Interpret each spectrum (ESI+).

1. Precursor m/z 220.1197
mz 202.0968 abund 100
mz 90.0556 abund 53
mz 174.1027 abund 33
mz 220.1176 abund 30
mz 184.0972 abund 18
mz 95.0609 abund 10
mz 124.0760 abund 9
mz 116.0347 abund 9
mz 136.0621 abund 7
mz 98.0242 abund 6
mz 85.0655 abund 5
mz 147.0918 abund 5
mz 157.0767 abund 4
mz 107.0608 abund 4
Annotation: Tentative composition C10H14N5O+. This spectrum alone may not be enough to confirm it. Some main peaks are unassigned, so the spectrum may be mixed. Eluted at 1.4 min.

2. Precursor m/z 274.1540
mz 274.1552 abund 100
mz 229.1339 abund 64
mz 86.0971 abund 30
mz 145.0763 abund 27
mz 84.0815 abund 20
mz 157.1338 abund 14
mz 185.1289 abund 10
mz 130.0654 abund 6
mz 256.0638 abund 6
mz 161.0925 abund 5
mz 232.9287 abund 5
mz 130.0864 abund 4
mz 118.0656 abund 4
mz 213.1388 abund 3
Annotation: Mass differences fit CH3NO to 229.1339. Fragments with one fitting formula: 145.0763 C9H9N2+, 130.0654 C9H8N+, 118.0656 C8H8N+, 86.0971 C5H12N+, 84.0815 C5H10N+. Possible markers: 86.0971 (leucine or isoleucine immonium), 84.0815 (lysine or pipecolate immonium). Formula candidates: C15H20N3O2+ 0.19. Eluted at 1.4 min.

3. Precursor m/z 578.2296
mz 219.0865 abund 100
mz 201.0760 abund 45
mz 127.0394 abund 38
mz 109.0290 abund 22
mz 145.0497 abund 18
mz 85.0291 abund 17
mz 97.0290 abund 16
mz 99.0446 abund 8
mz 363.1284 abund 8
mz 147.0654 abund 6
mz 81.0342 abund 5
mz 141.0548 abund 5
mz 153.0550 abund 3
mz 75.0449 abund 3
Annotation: Tentative composition C21H40NO17+. (p = 0.84). Eluted at 1.4 min.
Peak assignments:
- 219.0865: C9H15O6+
- 201.0760: C9H13O5+
- 147.0654: C6H11O4+
- 145.0497: C6H9O4+
- 141.0548: C7H9O3+
- 127.0394: C6H7O3+
- 109.0290: C6H5O2+
- 99.0446: C5H7O2+
- 97.0290: C5H5O2+
- 85.0291: C4H5O2+
- 81.0342: C5H5O+

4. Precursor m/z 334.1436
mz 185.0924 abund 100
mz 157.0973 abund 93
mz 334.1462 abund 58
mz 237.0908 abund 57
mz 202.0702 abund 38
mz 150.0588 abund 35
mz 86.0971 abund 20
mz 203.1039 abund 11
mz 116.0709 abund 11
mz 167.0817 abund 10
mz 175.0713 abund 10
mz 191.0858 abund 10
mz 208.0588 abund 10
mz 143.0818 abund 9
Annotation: Formula candidates: C13H24N3O5S+ 0.52. The first would be C13H23N3O5S as [M+H]+. Assuming C13H24N3O5S+: fragment formulas: 237.0908 C8H17N2O4S+, 203.1039 C8H15N2O4+, 191.0858 C7H15N2O2S+, 185.0924 C8H13N2O3+, 175.0713 C6H11N2O4+, 167.0817 C8H11N2O2+, 157.0973 C7H13N2O2+, 150.0588 C5H12NO2S+, 143.0818 C6H11N2O2+, 116.0709 C5H10NO2+, 86.0971 C5H12N+. Eluted at 1.4 min.

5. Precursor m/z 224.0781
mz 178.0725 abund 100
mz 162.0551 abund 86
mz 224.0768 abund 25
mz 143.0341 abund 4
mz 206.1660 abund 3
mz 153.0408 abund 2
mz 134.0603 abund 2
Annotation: Tentative composition C8H10N5O3+. This spectrum alone may not be enough to confirm it. (p = 0.74). Eluted at 0.6 min.
Ranked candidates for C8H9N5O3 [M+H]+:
- 2-[(6-oxo-1,7-dihydropurin-2-yl)amino]propanoic acid, CC(Nc1nc2nc[nH]c2c(=O)[nH]1)C(=O)O (30%)
- none of these (70%)
Peak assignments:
- 224.0768: precursor
- 178.0725: C7H8N5O+ (CH2O2 lost)

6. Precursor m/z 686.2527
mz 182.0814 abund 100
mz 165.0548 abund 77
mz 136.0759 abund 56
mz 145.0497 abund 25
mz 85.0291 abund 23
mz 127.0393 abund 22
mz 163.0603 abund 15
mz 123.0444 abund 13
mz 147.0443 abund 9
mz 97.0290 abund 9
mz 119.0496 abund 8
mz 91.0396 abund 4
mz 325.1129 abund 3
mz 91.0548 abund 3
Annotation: Formula candidates: C27H44NO19+ 0.70. Assuming C27H44NO19+: fragments: 182.0814 C9H12NO3+, 165.0548 C9H9O3+, 163.0603 C6H11O5+, 147.0443 C9H7O2+, 145.0497 C6H9O4+, 127.0393 C6H7O3+, 123.0444 C7H7O2+, 119.0496 C8H7O+, 97.0290 C5H5O2+, 91.0396 C3H7O3+, 85.0291 C4H5O2+. Eluted at 0.5 min.

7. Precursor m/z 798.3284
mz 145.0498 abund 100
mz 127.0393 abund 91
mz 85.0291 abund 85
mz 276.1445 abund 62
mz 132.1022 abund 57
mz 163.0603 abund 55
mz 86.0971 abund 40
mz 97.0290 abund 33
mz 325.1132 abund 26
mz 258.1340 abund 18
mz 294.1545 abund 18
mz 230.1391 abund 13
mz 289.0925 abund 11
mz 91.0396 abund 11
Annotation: Tentative composition C30H56NO23+. (p = 0.53). Eluted at 0.5 min.
Peak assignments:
- 325.1132: C12H21O10+
- 294.1545: C12H24NO7+
- 289.0925: C12H17O8+
- 276.1445: C12H22NO6+
- 258.1340: C12H20NO5+
- 230.1391: C11H20NO4+
- 163.0603: C6H11O5+
- 145.0498: C6H9O4+
- 132.1022: C6H14NO2+
- 127.0393: C6H7O3+
- 97.0290: C5H5O2+
- 91.0396: C3H7O3+
- 86.0971: C5H12N+
- 85.0291: C4H5O2+

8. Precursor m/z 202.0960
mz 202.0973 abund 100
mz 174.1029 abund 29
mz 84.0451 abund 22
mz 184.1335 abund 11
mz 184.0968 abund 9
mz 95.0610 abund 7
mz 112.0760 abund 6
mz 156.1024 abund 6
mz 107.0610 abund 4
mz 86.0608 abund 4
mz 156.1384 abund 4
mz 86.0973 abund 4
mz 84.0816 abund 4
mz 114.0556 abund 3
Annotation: Fragments with one fitting formula: 174.1029 C10H12N3+, 156.1024 C8H14NO2+, 112.0760 C6H10NO+, 107.0610 C6H7N2+, 95.0610 C5H7N2+, 86.0973 C5H12N+, 86.0608 C4H8NO+, 84.0816 C5H10N+, 84.0451 C4H6NO+. Possible markers: 84.0451 (glutamate or glutamine fragment). Eluted at 1.4 min.

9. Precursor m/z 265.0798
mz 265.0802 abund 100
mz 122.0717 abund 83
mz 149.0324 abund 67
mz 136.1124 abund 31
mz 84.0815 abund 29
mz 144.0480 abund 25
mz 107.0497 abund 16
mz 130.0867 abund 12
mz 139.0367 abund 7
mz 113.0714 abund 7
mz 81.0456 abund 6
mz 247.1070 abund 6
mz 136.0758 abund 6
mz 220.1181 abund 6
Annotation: The ion is C10H14N2NaO5+. (p = 0.98). Eluted at 1.0 min.
Peak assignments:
- 265.0802: precursor
- 149.0324: C5H6N2NaO2+ (C5H8O3 lost)
- 139.0367: C5H8NaO3+ (C5H6N2O2 lost)
- 136.0758: C8H10NO+ (C2H4NNaO4 lost)
- 130.0867: C6H12NO2+ (C4H2NNaO3 lost)
- 113.0714: C5H9N2O+ (C5H5NaO4 lost)
- 107.0497: C7H7O+ (C3H7N2NaO4 lost)
- 84.0815: C5H10N+ (C5H4NNaO5 lost)
- 81.0456: C4H5N2+ (C6H9NaO5 lost)

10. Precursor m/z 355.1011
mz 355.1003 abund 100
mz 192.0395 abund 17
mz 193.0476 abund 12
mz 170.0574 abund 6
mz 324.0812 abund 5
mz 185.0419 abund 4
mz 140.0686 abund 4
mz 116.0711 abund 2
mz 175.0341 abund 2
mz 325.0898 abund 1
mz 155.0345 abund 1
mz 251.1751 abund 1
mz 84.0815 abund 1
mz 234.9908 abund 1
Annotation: Tentatively Leonuriside A, COc1cc(O)cc(OC)c1OC1OC(CO)C(O)C(O)C1O or a related isomer (C14H20O9, [M+Na]+). Likely class: Organooxygen compounds. (p = 0.52). Eluted at 1.6 min.
Ranked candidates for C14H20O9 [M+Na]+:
- Leonuriside A, COc1cc(O)cc(OC)c1OC1OC(CO)C(O)C(O)C1O (31%)
- Koaburaside, COc1cc(OC2OC(CO)C(O)C(O)C2O)cc(OC)c1O (16%)
- none of these (53%)
Peak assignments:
- 355.1003: precursor
- 325.0898: C13H18NaO8+ (CH2O lost)
- 324.0812: C13H17NaO8+•
- 193.0476: C8H10NaO4+ (C6H10O5 lost)
- 192.0395: C8H9NaO4+•
- 185.0419: C6H10NaO5+ (C8H10O4 lost)
- 170.0574: C8H10O4+•
- 155.0345: C7H7O4+

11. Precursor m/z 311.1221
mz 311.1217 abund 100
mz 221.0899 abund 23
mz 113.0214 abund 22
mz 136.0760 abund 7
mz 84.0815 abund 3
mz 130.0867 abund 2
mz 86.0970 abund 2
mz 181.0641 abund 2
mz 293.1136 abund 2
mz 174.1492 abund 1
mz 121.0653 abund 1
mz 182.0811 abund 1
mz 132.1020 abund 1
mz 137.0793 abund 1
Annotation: Tentative composition C12H20N2NaO6+. (p = 0.58). Eluted at 0.5 min.
Ranked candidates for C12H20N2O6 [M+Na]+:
- 4-[5-(2,3,4-trihydroxybutyl)pyrazin-2-yl]butane-1,2,3-triol, OCC(O)C(O)Cc1cnc(CC(O)C(O)CO)cn1 (in silico) (12%)
- 4-[6-(2,3,4-trihydroxybutyl)pyrazin-2-yl]butane-1,2,3-triol, OCC(O)C(O)Cc1cncc(CC(O)C(O)CO)n1 (4%)
- none of these (84%)
Peak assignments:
- 311.1217: precursor
- 221.0899: C9H14N2NaO3+ (C3H6O3 lost)
- 182.0811: C9H12NO3+ (C3H8NNaO3 lost)
- 174.1492: C9H20NO2+ (C3NNaO4 lost)
- 136.0760: C8H10NO+ (C4H10NNaO5 lost)
- 132.1020: C6H14NO2+ (C6H6NNaO4 lost)
- 130.0867: C6H12NO2+ (C6H8NNaO4 lost)
- 121.0653: C8H9O+ (C4H11N2NaO5 lost)
- 113.0214: C3H6NaO3+ (C9H14N2O3 lost)
- 86.0970: C5H12N+
- 84.0815: C5H10N+

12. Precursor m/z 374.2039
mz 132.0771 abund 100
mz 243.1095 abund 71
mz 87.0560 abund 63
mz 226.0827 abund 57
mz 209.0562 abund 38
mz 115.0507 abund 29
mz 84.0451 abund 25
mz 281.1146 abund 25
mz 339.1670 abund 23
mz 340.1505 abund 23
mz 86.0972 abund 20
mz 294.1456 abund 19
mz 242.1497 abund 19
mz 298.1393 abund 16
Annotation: Tentatively Asn-Gln-Ile, CCC(C)C(NC(=O)C(CCC(N)=O)NC(=O)C(N)CC(N)=O)C(=O)O or a related isomer (C15H27N5O6, [M+H]+). (p = 0.51). Eluted at 1.5 min.
Ranked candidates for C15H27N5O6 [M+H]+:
- Asn-Gln-Ile, CCC(C)C(NC(=O)C(CCC(N)=O)NC(=O)C(N)CC(N)=O)C(=O)O (20%)
- Asn-Gln-Leu, CC(C)CC(NC(=O)C(CCC(N)=O)NC(=O)C(N)CC(N)=O)C(=O)O (11%)
- none of these (69%)
Peak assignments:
- 339.1670: C15H23N4O5+ (H2O + NH3 lost)
- 298.1393: C13H20N3O5+ (C2H8N2O lost)
- 294.1456: C14H20N3O4+ (CH8N2O2 lost)
- 281.1146: C13H17N2O5+ (C2H11N3O lost)
- 243.1095: C9H15N4O4+ (C6H13NO2 lost)
- 242.1497: C11H20N3O3+ (C4H8N2O3 lost)
- 226.0827: C9H12N3O4+ (C6H16N2O2 lost)
- 132.0771: C4H10N3O2+
- 115.0507: C4H7N2O2+
- 87.0560: C3H7N2O+
- 86.0972: C5H12N+
- 84.0451: C4H6NO+

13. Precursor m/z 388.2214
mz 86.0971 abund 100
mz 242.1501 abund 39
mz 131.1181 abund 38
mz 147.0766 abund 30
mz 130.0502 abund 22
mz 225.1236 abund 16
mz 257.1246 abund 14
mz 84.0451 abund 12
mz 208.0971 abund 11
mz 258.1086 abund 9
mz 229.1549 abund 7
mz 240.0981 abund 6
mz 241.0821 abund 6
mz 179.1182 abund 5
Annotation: Tentatively Leu-Gln-Gln, CC(C)CC(N)C(=O)NC(CCC(N)=O)C(=O)NC(CCC(N)=O)C(=O)O or a related isomer (C16H29N5O6, [M+H]+). (p = 0.52). Eluted at 0.5 min.
Ranked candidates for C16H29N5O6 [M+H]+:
- Leu-Gln-Gln, CC(C)CC(N)C(=O)NC(CCC(N)=O)C(=O)NC(CCC(N)=O)C(=O)O (18%)
- none of these (82%)
Peak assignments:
- 258.1086: C10H16N3O5+ (C6H14N2O lost)
- 257.1246: C10H17N4O4+ (C6H13NO2 lost)
- 242.1501: C11H20N3O3+ (C5H10N2O3 lost)
- 241.0821: C10H13N2O5+ (C6H17N3O lost)
- 240.0981: C10H14N3O4+ (C6H16N2O2 lost)
- 229.1549: C11H21N2O3+ (C5H9N3O3 lost)
- 225.1236: C11H17N2O3+ (C5H13N3O3 lost)
- 208.0971: C11H14NO3+ (C5H16N4O3 lost)
- 179.1182: C10H15N2O+
- 147.0766: C5H11N2O3+
- 131.1181: C6H15N2O+
- 130.0502: C5H8NO3+
- 86.0971: C5H12N+
- 84.0451: C4H6NO+

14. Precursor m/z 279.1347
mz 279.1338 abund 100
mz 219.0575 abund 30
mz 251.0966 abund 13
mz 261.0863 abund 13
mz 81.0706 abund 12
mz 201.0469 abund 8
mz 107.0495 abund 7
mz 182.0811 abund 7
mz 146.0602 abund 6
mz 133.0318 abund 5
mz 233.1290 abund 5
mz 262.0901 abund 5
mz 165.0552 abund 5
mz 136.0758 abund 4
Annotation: Mass differences fit CH2O2 to 233.1290. Fragments with one fitting formula: 107.0495 C7H7O+, 81.0706 C6H9+. Eluted at 0.9 min.

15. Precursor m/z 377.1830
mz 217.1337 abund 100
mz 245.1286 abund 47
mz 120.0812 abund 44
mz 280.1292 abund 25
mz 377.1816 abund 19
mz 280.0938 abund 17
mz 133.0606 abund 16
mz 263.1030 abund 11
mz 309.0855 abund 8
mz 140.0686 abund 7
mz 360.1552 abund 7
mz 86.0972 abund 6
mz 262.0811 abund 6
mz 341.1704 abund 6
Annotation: Ion C18H25N4O5+, likely [M+H]+ of C18H24N4O5; structure open. (p = 0.84). Eluted at 1.6 min.
Ranked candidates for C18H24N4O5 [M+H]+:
- Pro-Phe-Asn, NC(=O)CC(NC(=O)C(Cc1ccccc1)NC(=O)C1CCCN1)C(=O)O (39%)
- none of these (61%)
Peak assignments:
- 377.1816: precursor
- 360.1552: C18H22N3O5+ (NH3 lost)
- 280.1292: C13H18N3O4+ (C5H7NO lost)
- 280.0938: C12H14N3O5+ (C6H11N lost)
- 263.1030: C13H15N2O4+ (C5H10N2O lost)
- 245.1286: C14H17N2O2+ (C4H8N2O3 lost)
- 217.1337: C13H17N2O+ (C5H8N2O4 lost)
- 133.0606: C4H9N2O3+
- 120.0812: C8H10N+
- 86.0972: C5H12N+

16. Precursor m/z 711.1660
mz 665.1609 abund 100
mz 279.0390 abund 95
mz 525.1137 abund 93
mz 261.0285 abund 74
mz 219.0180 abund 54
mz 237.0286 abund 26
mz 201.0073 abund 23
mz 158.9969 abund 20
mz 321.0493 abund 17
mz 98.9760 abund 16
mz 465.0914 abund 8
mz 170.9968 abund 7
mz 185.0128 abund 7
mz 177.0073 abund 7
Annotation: Mass differences fit CH2O2 to 665.1609. Formula candidates: C24H41O20P2+ 0.24. Eluted at 1.2 min.

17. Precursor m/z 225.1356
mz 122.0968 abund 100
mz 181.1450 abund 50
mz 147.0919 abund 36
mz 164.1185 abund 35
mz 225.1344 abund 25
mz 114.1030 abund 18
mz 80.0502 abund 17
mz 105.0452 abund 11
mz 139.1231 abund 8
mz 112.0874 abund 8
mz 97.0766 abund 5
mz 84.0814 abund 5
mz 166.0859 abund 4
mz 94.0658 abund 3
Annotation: Ion C10H17N4O2+, likely [M+H]+ of C10H16N4O2; structure open. (p = 0.71). Eluted at 1.5 min.
Peak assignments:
- 225.1344: precursor
- 181.1450: C9H17N4+ (CO2 lost)
- 164.1185: C9H14N3+ (CH3NO2 lost)
- 147.0919: C9H11N2+ (CH6N2O2 lost)
- 139.1231: C8H15N2+ (C2H2N2O2 lost)
- 122.0968: C8H12N+ (C2H5N3O2 lost)
- 114.1030: C5H12N3+ (C5H5NO2 lost)
- 112.0874: C5H10N3+ (C5H7NO2 lost)
- 105.0452: C6H5N2+ (C4H12N2O2 lost)
- 97.0766: C5H9N2+ (C5H8N2O2 lost)
- 84.0814: C5H10N+ (C5H7N3O2 lost)
- 80.0502: C5H6N+ (C5H11N3O2 lost)

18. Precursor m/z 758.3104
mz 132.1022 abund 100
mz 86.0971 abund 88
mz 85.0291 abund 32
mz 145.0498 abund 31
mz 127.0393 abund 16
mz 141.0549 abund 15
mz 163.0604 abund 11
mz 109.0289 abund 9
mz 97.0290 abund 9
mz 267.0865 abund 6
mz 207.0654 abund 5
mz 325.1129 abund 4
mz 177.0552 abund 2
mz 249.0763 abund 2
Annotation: Fragments with one fitting formula: 132.1022 C6H14NO2+, 127.0393 C6H7O3+, 109.0289 C6H5O2+, 97.0290 C5H5O2+, 86.0971 C5H12N+, 85.0291 C4H5O2+. Possible markers: 86.0971 (leucine or isoleucine immonium). Formula candidates: C31H52NO20+ 0.46. Eluted at 0.5 min.

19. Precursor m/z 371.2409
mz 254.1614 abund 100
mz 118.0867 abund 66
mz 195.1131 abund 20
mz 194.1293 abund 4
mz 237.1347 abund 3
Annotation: Fragments with one fitting formula: 118.0867 C5H12NO2+. Eluted at 0.7 min.

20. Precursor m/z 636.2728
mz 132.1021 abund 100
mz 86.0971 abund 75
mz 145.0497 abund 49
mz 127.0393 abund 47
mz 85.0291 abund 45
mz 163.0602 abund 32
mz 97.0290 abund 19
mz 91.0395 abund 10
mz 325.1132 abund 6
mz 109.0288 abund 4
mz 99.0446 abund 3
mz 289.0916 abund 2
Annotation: Fragments with one fitting formula: 127.0393 C6H7O3+, 97.0290 C5H5O2+, 91.0395 C3H7O3+, 86.0971 C5H12N+, 85.0291 C4H5O2+. Possible markers: 86.0971 (leucine or isoleucine immonium). Eluted at 0.5 min.

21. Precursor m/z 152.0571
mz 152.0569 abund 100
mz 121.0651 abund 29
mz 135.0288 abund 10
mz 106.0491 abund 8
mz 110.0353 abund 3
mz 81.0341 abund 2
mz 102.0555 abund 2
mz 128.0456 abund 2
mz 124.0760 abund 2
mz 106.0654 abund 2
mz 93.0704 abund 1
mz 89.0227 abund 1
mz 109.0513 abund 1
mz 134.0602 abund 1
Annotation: The ion is C5H6N5O+. Eluted at 0.6 min.

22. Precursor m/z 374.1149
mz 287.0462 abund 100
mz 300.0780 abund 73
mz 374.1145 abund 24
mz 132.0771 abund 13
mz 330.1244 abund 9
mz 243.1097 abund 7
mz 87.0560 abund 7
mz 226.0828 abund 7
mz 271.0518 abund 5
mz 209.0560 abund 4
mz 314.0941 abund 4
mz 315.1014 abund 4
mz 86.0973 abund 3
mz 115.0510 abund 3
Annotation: Fragments with one fitting formula: 87.0560 C3H7N2O+. Formula candidates: C16H19F3N3O2S+ 0.27; C21H16N3O4+ 0.09. Eluted at 1.3 min.

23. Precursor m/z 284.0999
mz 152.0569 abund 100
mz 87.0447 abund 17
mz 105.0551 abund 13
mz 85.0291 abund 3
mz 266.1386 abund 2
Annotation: Tentatively Guanosine, Nc1nc2c(ncn2C2OC(CO)C(O)C2O)c(=O)[nH]1 or a related isomer (C10H13N5O5, [M+H]+). (p = 0.54). Eluted at 0.6 min.
Ranked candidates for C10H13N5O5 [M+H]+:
- Guanosine, Nc1nc2c(ncn2C2OC(CO)C(O)C2O)c(=O)[nH]1 (15%)
- O=c1[nH]c(NC2OCC(O)C(O)C2O)nc2nc[nH]c12 (4%)
- Crotonoside, Nc1nc(O)nc2c1ncn2C1OC(CO)C(O)C1O (3%)
- none of these (78%)
Peak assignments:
- 152.0569: C5H6N5O+ (C5H8O4 lost)
- 105.0551: C4H9O3+ (C6H5N5O2 lost)
- 87.0447: C4H7O2+ (C6H7N5O3 lost)

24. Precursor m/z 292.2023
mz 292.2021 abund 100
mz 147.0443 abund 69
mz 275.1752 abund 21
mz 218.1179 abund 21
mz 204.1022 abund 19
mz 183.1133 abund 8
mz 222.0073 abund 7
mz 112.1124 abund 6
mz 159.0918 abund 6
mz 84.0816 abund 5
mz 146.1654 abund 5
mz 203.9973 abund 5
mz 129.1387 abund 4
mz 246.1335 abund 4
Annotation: [M+H]+ of C16H25N3O2; best candidate, uncertain: p-Coumaroyl spermidine, NCCCNCCCCNC(=O)C=Cc1ccc(O)cc1. Likely class: Benzene and substituted derivatives. (p = 0.64). Eluted at 1.4 min.
Ranked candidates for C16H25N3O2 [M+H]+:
- p-Coumaroyl spermidine, NCCCNCCCCNC(=O)C=Cc1ccc(O)cc1 (64%)
- none of these (36%)
Peak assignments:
- 292.2021: precursor
- 275.1752: C16H23N2O2+ (NH3 lost)
- 218.1179: C13H16NO2+ (C3H10N2 lost)
- 204.1022: C12H14NO2+ (C4H12N2 lost)
- 183.1133: C9H15N2O2+ (C7H11N lost)
- 159.0918: C10H11N2+ (C6H15NO2 lost)
- 147.0443: C9H7O2+ (C7H19N3 lost)
- 146.1654: C7H20N3+ (C9H6O2 lost)
- 129.1387: C7H17N2+ (C9H9NO2 lost)
- 112.1124: C7H14N+ (C9H12N2O2 lost)
- 84.0816: C5H10N+

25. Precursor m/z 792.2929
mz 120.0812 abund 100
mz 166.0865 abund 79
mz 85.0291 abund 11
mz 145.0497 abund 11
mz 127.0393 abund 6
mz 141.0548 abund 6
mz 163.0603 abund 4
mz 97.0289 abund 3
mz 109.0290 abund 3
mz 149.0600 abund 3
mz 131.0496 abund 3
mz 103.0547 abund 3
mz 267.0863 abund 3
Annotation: Fragments with one fitting formula: 127.0393 C6H7O3+, 120.0812 C8H10N+, 85.0291 C4H5O2+. Possible markers: 120.0812 (phenylalanine immonium). Eluted at 0.7 min.

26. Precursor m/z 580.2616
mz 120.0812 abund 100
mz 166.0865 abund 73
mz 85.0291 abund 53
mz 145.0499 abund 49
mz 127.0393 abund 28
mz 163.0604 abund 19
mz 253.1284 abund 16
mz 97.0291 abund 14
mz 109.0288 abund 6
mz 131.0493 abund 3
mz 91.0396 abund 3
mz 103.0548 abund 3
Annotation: Formula candidates: C25H42NO14+ 0.88. The first would be C25H38O14 as [M+NH4]+. Assuming C25H42NO14+: main product ions: 253.1284 C10H21O7+, 166.0865 C9H12NO2+, 163.0604 C6H11O5+, 145.0499 C6H9O4+, 127.0393 C6H7O3+, 109.0288 C6H5O2+, 97.0291 C5H5O2+, 85.0291 C4H5O2+. Eluted at 0.7 min.

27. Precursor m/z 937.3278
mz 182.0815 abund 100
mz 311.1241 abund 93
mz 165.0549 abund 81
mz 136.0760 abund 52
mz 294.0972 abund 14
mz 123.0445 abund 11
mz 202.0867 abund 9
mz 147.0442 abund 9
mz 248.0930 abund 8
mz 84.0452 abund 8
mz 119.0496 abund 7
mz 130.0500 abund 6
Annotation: Fragments with one fitting formula: 136.0760 C8H10NO+, 130.0500 C5H8NO3+, 123.0445 C7H7O2+, 84.0452 C4H6NO+. Possible markers: 136.0760 (tyrosine immonium). Eluted at 1.2 min.

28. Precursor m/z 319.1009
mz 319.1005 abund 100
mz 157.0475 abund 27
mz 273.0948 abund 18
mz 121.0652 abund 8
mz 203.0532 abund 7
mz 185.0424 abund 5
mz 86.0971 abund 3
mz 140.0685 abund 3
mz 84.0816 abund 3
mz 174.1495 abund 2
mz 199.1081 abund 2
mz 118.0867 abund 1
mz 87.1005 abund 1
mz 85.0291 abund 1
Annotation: Mass differences fit CH2O2 to 273.0948, C6H10O5 to 157.0475. Fragments with one fitting formula: 121.0652 C8H9O+, 118.0867 C5H12NO2+, 86.0971 C5H12N+, 84.0816 C5H10N+. Eluted at 0.6 min.

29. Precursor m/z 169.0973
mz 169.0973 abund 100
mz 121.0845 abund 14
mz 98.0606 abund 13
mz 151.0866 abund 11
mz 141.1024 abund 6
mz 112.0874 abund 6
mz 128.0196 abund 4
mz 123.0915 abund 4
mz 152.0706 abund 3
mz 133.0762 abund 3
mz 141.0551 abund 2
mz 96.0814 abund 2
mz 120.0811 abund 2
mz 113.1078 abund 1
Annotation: The ion is C8H13N2O2+. (p = 1.00). Eluted at 0.8 min.
Peak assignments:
- 169.0973: precursor
- 152.0706: C8H10NO2+ (NH3 lost)
- 151.0866: C8H11N2O+ (H2O lost)
- 141.1024: C7H13N2O+ (CO lost)
- 133.0762: C8H9N2+ (2 H2O lost)
- 123.0915: C7H11N2+ (CH2O2 lost)
- 113.1078: C6H13N2+ (C2O2 lost)
- 98.0606: C5H8NO+ (C3H5NO lost)
- 96.0814: C6H10N+ (C2H3NO2 lost)

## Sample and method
Organism: Mus musculus
Acquired on: Q Exactive
Preparation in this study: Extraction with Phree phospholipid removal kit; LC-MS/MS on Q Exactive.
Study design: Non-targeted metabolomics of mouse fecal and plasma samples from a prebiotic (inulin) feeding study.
This injection: extract: Phree phospholipid removal kit; treatment: inulin prebiotic
Title: Plasma and Fecal Samples
